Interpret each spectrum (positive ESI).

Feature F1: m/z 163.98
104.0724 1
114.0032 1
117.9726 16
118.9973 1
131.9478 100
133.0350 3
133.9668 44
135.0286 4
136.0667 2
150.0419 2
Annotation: Likely inorganic or metal-containing ion. This scan alone may not settle the call. Estimated probability 0.78. Elutes at 15.8 min.

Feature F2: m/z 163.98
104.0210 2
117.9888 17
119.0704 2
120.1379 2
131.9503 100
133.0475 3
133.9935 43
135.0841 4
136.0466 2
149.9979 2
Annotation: Likely inorganic or metal-containing ion. This scan alone may not settle the call. Estimated probability 0.78. Elutes at 15.8 min.

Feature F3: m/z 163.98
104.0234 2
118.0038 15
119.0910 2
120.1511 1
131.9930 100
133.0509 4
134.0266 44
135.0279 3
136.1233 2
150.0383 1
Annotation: Reads as chromium adduct ion (CrC5H6NO2+). This scan alone may not settle the call. Estimated probability 0.69. Elutes at 15.8 min.

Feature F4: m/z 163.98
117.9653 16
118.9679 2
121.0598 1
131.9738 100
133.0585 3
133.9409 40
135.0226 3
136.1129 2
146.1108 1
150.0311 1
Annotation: Likely inorganic or metal-containing ion. Estimated probability 0.80. Elutes at 15.8 min.

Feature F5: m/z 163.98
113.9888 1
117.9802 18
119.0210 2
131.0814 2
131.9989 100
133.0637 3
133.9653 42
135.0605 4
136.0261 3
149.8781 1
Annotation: Likely inorganic or metal-containing ion. This scan alone may not settle the call. Estimated probability 0.78. Elutes at 15.8 min.

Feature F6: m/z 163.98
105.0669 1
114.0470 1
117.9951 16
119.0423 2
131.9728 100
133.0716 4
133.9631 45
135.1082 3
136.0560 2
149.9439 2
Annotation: Likely inorganic or metal-containing ion. This scan alone may not settle the call. Estimated probability 0.78. Elutes at 15.9 min.

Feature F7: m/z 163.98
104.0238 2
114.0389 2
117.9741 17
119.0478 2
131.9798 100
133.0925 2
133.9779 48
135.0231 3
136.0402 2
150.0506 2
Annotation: Likely inorganic or metal-containing ion. This scan alone may not settle the call. Estimated probability 0.78. Elutes at 15.9 min.

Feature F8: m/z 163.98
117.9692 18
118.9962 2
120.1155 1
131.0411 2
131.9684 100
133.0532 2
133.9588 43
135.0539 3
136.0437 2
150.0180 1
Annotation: Likely inorganic or metal-containing ion. This scan alone may not settle the call. Estimated probability 0.78. Elutes at 15.9 min.

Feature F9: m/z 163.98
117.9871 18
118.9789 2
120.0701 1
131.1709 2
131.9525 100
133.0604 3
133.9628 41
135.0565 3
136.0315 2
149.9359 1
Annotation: Reads as iron adduct ion (FeC6H6NO+). This scan alone may not settle the call. Estimated probability 0.89. Elutes at 15.9 min.

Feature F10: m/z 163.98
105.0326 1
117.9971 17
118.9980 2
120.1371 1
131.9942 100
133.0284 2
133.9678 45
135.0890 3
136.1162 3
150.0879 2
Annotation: Likely inorganic or metal-containing ion. This scan alone may not settle the call. Estimated probability 0.78. Elutes at 15.9 min.

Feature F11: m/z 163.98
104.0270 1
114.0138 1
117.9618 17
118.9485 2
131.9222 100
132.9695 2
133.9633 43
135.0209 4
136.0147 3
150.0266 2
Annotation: Likely inorganic or metal-containing ion. This scan alone may not settle the call. Estimated probability 0.78. Elutes at 15.9 min.

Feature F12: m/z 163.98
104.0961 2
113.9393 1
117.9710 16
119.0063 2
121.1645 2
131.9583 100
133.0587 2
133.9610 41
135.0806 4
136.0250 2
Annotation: Likely inorganic or metal-containing ion. This scan alone may not settle the call. Estimated probability 0.78. Elutes at 16.0 min.

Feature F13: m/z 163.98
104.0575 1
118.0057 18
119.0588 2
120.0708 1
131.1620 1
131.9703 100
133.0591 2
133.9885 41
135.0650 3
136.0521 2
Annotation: Likely inorganic or metal-containing ion. This scan alone may not settle the call. Estimated probability 0.78. Elutes at 16.0 min.

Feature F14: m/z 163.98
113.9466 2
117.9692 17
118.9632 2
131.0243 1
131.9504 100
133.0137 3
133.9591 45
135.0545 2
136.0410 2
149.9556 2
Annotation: Likely inorganic or metal-containing ion. Estimated probability 0.80. Elutes at 16.0 min.

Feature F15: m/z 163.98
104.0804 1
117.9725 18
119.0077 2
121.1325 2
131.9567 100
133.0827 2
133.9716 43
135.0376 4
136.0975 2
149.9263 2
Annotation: Likely inorganic or metal-containing ion. This scan alone may not settle the call. Estimated probability 0.78. Elutes at 16.0 min.

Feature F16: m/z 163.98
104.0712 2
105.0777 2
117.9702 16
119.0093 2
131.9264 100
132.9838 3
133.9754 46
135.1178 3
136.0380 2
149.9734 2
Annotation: Likely inorganic or metal-containing ion. Estimated probability 0.80. Elutes at 16.0 min.

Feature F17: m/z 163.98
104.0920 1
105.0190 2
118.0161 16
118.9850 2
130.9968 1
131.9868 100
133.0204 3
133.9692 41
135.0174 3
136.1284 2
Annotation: Likely inorganic or metal-containing ion. This scan alone may not settle the call. Estimated probability 0.78. Elutes at 16.0 min.

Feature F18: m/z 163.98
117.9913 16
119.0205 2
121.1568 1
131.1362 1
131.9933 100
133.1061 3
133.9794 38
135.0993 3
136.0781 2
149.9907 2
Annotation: Likely inorganic or metal-containing ion. This scan alone may not settle the call. Estimated probability 0.78. Elutes at 16.1 min.

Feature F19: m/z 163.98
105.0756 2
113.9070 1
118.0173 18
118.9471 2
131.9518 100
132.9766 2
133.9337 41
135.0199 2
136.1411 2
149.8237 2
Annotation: Reads as iron adduct ion (FeC6H6NO+). This scan alone may not settle the call. Estimated probability 0.89. Elutes at 16.1 min.

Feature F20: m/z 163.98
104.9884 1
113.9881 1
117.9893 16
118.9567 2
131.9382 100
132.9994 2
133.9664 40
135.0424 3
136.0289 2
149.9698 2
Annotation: Likely inorganic or metal-containing ion. This scan alone may not settle the call. Estimated probability 0.78. Elutes at 16.1 min.

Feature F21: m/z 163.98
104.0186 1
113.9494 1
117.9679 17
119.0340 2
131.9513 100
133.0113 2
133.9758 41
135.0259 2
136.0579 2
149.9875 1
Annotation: Reads as iron adduct ion (FeC6H6NO+). This scan alone may not settle the call. Estimated probability 0.89. Elutes at 16.1 min.

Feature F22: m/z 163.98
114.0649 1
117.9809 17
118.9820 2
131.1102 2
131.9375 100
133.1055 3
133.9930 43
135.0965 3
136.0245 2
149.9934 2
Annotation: Likely inorganic or metal-containing ion. This scan alone may not settle the call. Estimated probability 0.78. Elutes at 16.1 min.

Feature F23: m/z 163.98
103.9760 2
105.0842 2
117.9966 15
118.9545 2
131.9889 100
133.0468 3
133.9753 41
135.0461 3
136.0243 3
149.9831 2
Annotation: Likely inorganic or metal-containing ion. This scan alone may not settle the call. Estimated probability 0.78. Elutes at 16.1 min.

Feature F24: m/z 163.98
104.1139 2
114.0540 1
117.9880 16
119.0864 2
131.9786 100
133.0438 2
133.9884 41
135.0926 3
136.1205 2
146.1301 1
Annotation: Likely inorganic or metal-containing ion. This scan alone may not settle the call. Estimated probability 0.78. Elutes at 16.1 min.

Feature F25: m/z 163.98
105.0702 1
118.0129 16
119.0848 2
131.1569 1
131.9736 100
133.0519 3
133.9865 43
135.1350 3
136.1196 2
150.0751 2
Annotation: Likely inorganic or metal-containing ion. This scan alone may not settle the call. Estimated probability 0.78. Elutes at 16.2 min.

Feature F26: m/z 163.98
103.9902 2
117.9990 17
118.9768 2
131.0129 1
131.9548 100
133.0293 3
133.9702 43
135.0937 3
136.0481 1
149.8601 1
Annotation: Reads as iron adduct ion (FeC6H6NO+). This scan alone may not settle the call. Estimated probability 0.89. Elutes at 16.2 min.

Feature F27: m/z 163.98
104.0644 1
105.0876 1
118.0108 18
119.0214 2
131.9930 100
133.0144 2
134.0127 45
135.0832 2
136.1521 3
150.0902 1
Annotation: Likely inorganic or metal-containing ion. This scan alone may not settle the call. Estimated probability 0.78. Elutes at 16.2 min.

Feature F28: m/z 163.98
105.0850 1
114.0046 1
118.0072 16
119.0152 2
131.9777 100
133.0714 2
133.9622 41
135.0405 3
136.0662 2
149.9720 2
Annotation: Likely inorganic or metal-containing ion. This scan alone may not settle the call. Estimated probability 0.78. Elutes at 16.2 min.

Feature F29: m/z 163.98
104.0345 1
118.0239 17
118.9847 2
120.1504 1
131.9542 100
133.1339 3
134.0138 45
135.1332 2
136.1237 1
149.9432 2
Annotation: Reads as iron adduct ion (FeC6H6NO+). This scan alone may not settle the call. Estimated probability 0.89. Elutes at 16.2 min.

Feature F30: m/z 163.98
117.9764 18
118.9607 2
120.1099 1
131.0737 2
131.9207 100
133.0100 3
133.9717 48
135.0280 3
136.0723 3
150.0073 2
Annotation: Likely inorganic or metal-containing ion. This scan alone may not settle the call. Estimated probability 0.78. Elutes at 16.2 min.

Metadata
Sample origin: Homo sapiens
Acquired on: LTQ Orbitrap Velos (Thermo Scientific)
Preparation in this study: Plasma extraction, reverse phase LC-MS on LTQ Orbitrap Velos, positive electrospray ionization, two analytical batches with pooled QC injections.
Sample: material: maternal plasma
Title: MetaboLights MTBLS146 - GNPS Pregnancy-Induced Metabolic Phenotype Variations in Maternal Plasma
Keywords: Homo sapiens
Accession: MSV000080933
